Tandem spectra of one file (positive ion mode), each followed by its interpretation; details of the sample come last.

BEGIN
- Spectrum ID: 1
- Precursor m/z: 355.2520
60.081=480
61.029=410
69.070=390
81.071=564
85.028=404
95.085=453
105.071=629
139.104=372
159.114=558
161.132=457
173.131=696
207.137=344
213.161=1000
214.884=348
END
Small ions: 161.132 C12H17+, 105.071 C8H9+, 95.085 C7H11+, 85.028 C4H5O2+, 81.071 C6H9+, 69.070 C5H9+, 61.029 C2H5O2+, 60.081 C3H10N+. Commonly read as 85.028 (the acylcarnitine marker), though other structures fit.

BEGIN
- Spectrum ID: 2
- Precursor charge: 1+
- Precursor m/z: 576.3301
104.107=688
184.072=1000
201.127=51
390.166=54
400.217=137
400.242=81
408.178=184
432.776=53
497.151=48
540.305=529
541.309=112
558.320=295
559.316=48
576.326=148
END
Tentatively the lipid LPC 20:4;O2 (C28H50NO9P, [M+H]+). Confidence 0.68.
Annotated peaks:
  m/z 576.326 C28H51NO9P+ precursor
  m/z 558.320 C28H49NO8P+
  m/z 540.305 C28H47NO7P+
  m/z 408.178 C17H31NO8P+
  m/z 390.166 C17H29NO7P+
  m/z 201.127 C14H17O+
  m/z 184.072 C5H15NO4P+
  m/z 104.107 C5H14NO+

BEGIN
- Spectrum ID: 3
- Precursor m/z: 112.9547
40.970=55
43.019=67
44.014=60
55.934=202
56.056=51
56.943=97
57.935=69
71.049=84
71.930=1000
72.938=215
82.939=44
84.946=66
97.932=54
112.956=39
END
Reads as inorganic or metal-containing ion. Confidence 0.80.

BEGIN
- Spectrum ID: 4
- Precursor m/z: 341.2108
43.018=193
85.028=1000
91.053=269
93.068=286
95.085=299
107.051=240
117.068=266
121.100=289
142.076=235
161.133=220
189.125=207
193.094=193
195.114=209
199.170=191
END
Ion formula probably C22H29O3+. Confidence 0.88.
Annotated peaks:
  m/z 199.170 C12H23O2+
  m/z 161.133 C12H17+
  m/z 121.100 C9H13+
  m/z 117.068 C9H9+
  m/z 95.085 C7H11+
  m/z 91.053 C7H7+
  m/z 85.028 C4H5O2+
  m/z 43.018 C2H3O+

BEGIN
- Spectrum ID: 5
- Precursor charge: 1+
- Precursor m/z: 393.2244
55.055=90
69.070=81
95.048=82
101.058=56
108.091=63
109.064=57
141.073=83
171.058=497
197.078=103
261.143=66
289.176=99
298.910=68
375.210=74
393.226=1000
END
Small ions: 69.070 C5H9+, 55.055 C4H7+.

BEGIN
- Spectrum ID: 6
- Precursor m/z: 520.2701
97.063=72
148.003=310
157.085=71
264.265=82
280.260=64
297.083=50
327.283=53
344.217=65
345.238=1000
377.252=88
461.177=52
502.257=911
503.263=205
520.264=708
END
Ion formula probably C26H43NNaO6S+. Confidence 0.81.
Annotated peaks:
  m/z 520.264 C26H43NNaO6S+ precursor
  m/z 502.257 C26H41NNaO5S+
  m/z 377.252 C23H37O2S+
  m/z 345.238 C20H34NaO3+
  m/z 344.217 C19H31NNaO3+
  m/z 280.260 C16H35NNaO+
  m/z 264.265 C16H35NNa+
  m/z 157.085 C8H13O3+
  m/z 97.063 C4H10NaO+

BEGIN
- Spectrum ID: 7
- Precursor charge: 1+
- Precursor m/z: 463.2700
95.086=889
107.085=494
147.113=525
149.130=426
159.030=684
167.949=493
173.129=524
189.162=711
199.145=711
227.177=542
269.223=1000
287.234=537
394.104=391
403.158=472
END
Ion formula probably C26H39O7+. Some main peaks are unassigned, so the spectrum may be mixed.

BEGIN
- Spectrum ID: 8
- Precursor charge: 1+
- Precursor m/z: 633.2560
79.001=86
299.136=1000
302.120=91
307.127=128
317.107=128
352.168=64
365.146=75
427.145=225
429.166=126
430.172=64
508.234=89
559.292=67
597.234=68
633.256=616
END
Ion formula probably C33H37N4O9+. The call may need more than this one scan. Confidence 0.53.
Annotated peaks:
  m/z 633.256 C33H37N4O9+ precursor
  m/z 597.234 C33H33N4O7+
  m/z 508.234 C29H34NO7+
  m/z 427.145 C17H23N4O9+
  m/z 365.146 C16H21N4O6+
  m/z 307.127 C15H19N2O5+
  m/z 302.120 C8H20N3O9+

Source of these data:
Species: Homo sapiens
MS platform: 6545 Q-TOF LC/MS
Title: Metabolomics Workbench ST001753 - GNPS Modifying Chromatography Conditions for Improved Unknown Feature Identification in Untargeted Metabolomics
